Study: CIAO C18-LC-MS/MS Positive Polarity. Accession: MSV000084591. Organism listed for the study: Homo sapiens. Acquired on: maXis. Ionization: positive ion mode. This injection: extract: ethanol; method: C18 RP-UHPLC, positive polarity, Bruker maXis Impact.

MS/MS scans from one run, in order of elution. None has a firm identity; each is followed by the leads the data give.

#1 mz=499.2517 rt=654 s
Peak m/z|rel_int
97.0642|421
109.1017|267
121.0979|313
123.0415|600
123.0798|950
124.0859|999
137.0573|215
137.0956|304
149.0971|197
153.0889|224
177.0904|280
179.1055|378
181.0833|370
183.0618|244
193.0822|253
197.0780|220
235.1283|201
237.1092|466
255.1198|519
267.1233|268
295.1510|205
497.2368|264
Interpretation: Tentative composition C23H40NaO10+. Confidence 0.56.
Assigned peaks: 295.1510 C14H24NaO5+; 235.1283 C12H20NaO3+; 183.0618 C7H12NaO4+; 179.1055 C11H15O2+; 177.0904 C11H13O2+; 153.0889 C7H14NaO2+; 137.0956 C9H13O+; 109.1017 C8H13+; 97.0642 C6H9O+

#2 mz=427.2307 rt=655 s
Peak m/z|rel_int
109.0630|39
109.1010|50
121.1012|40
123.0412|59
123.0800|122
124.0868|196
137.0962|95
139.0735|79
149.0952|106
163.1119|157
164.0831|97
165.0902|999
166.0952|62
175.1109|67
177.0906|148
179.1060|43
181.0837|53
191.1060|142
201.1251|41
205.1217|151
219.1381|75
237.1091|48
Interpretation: Tentative composition C20H36NaO8+. This spectrum alone may not be enough to confirm it. Confidence 0.64.
Assigned peaks: 219.1381 C14H19O2+; 205.1217 C13H17O2+; 201.1251 C12H18NaO+; 191.1060 C12H15O2+; 179.1060 C11H15O2+; 177.0906 C11H13O2+; 175.1109 C12H15O+; 165.0902 C10H13O2+; 163.1119 C11H15O+; 149.0952 C10H13O+; 137.0962 C9H13O+; 109.1010 C8H13+

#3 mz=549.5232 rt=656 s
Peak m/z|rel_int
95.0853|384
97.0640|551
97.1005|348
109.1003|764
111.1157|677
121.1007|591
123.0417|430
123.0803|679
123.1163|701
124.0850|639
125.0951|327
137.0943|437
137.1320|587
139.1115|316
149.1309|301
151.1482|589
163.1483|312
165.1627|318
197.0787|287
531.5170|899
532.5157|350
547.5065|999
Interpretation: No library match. Formula: undetermined. Low-mass fragments fit 165.1627 C12H21+, 163.1483 C12H19+, 151.1482 C11H19+, 139.1115 C9H15O+, 137.1320 C10H17+, 123.1163 C9H15+, 111.1157 C8H15+, 109.1003 C8H13+, 97.1005 C7H13+, 95.0853 C7H11+.
